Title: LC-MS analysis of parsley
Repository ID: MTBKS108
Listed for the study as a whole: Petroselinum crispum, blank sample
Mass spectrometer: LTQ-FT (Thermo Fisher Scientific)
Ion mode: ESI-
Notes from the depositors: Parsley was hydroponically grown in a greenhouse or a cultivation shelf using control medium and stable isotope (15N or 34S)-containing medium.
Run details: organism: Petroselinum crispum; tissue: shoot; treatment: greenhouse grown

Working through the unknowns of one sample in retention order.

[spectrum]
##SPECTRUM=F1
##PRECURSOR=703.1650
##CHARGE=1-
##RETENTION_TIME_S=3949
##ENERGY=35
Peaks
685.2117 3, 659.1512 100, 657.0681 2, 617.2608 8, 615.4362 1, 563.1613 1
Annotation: Tentative formulas, best first: C28H35N2O17S-, score 0.22. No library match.

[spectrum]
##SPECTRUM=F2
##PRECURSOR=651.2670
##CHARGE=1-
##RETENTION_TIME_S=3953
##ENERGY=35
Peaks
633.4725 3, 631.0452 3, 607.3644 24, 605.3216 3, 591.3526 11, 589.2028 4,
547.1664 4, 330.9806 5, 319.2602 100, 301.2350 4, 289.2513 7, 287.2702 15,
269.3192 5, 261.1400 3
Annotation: Tentative composition C32H43O14-. A better scan would help confirm this. Some main peaks are unassigned, so the spectrum may be mixed.

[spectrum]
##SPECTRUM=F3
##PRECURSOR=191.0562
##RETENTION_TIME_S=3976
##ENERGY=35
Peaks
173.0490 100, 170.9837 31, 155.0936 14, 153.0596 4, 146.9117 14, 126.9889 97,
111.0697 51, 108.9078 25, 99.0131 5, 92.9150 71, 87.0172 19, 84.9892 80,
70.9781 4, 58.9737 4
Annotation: Ion C7H11O6-, likely [M-H]- of C7H12O6; structure open. Some main peaks are unassigned, so the spectrum may be mixed.

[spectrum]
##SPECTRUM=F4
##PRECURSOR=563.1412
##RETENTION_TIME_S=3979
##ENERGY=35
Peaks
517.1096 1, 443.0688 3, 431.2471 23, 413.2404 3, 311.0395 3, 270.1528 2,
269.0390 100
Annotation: Ion C26H27O14-, likely [M-H]- of C26H28O14; structure open. (p = 0.82).
Candidates for C26H28O14 [M-H]-, with the chance of each: Apiin, O=c1cc(-c2ccc(O)cc2)oc2cc(OC3OC(CO)C(O)C(O)C3OC3OCC(O)(CO)C3O)cc(O)c12 (0.26); O=c1cc(-c2ccc(O)cc2)oc2cc(OC3OC(CO)C(OC4OCC(O)(CO)C4O)C(O)C3O)cc(O)c12 (0.04); O=c1cc(-c2ccc(OC3OC(CO)C(OC4OC(CO)C(O)C4O)C(O)C3O)cc2)oc2cc(O)cc(O)c12 (0.04); lucidin 3-O-beta-primveroside, O=C1c2ccccc2C(=O)c2c1cc(OC1OC(COC3OCC(O)C(O)C3O)C(O)C(O)C1O)c(CO)c2O (0.04); O=c1cc(-c2ccc(O)cc2)oc2cc(OC3OC(CO)C(O)C(O)C3OC3OCC(O)C(O)C3O)cc(O)c12 (0.03); not listed (0.59)

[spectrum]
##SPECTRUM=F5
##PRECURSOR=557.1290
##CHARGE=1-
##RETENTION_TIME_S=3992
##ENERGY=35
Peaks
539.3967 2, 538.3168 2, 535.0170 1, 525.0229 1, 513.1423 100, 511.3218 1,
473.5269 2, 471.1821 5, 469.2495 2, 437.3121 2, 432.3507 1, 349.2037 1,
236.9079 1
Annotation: Tentative formulas, best first: C27H25O13-, score 0.52. If right, neutral C27H26O13, [M-H]-. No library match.

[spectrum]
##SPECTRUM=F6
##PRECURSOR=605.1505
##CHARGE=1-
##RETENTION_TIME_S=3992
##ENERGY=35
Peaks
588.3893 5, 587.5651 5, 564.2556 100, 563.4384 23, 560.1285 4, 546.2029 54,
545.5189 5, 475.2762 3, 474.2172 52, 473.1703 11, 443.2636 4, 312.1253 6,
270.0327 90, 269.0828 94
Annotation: Tentative composition C28H29O15-. Some main peaks are unassigned, so the spectrum may be mixed.

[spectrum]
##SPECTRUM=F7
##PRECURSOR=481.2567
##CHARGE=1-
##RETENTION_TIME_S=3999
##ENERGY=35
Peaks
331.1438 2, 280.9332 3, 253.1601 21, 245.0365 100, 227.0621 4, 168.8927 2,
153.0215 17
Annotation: A weak lead: LPG 16:1, C22H43O9P, [M-H]-. A better scan would help confirm this. (p = 0.66) The spectrum may be mixed.

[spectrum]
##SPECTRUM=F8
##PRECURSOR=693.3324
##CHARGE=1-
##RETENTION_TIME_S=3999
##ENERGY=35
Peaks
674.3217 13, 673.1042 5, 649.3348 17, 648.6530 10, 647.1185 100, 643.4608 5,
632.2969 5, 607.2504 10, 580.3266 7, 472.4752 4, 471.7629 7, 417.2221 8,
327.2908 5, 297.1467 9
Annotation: Tentative composition C32H53O16-. A better scan would help confirm this. Some main peaks are unassigned, so the spectrum may be mixed.

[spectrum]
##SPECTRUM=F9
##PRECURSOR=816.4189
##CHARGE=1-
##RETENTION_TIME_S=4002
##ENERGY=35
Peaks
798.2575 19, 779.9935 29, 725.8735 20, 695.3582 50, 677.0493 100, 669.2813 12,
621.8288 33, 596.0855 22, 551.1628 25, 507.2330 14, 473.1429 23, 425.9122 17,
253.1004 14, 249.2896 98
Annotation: Fragments: 669.2813 C39H37N6O5-, 507.2330 C37H31O2-. Tentative composition C45H54N9O6-. Some main peaks are unassigned, so the spectrum may be mixed.

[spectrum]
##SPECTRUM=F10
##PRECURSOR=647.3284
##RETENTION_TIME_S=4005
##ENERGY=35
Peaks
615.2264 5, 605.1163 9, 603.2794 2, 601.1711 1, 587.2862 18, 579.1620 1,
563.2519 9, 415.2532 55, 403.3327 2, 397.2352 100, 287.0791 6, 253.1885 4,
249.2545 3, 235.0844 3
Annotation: Tentative composition C31H51O14-. This ion alone may not settle the call. Some main peaks are unassigned, so the spectrum may be mixed.

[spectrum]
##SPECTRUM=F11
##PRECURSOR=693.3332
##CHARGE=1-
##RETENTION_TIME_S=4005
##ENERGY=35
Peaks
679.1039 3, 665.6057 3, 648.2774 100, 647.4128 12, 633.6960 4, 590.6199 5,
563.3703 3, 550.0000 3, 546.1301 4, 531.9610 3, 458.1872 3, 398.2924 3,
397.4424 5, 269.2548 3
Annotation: Tentative composition C32H53O16-. A better scan would help confirm this. Some main peaks are unassigned, so the spectrum may be mixed.

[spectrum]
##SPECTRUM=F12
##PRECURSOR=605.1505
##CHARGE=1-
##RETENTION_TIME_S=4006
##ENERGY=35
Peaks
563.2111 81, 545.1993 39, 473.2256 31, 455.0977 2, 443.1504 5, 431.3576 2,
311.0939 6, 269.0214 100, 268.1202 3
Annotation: The ion is C28H29O15-. A better scan would help confirm this. Some main peaks are unassigned, so the spectrum may be mixed.

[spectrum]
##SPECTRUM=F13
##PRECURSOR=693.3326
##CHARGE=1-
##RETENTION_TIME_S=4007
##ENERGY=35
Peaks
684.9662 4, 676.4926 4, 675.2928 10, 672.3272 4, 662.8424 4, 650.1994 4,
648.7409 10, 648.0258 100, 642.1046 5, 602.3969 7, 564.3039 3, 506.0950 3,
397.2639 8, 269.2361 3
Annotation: Tentative composition C32H53O16-. A better scan would help confirm this. Some main peaks are unassigned, so the spectrum may be mixed.

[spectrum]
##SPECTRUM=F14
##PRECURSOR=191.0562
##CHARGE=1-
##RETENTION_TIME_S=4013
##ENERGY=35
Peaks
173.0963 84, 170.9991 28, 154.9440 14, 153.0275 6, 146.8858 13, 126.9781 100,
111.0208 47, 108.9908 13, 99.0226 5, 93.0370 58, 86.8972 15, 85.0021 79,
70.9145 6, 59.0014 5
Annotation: Tentative composition C7H11O6-. A better scan would help confirm this. Some main peaks are unassigned, so the spectrum may be mixed.

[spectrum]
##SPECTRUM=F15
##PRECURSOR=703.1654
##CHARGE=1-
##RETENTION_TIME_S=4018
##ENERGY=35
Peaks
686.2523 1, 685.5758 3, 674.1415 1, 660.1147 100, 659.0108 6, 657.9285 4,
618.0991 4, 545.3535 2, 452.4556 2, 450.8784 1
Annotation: Tentative formulas, best first: C36H31O15-, score 0.51. If right, neutral C36H32O15, [M-H]-. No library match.
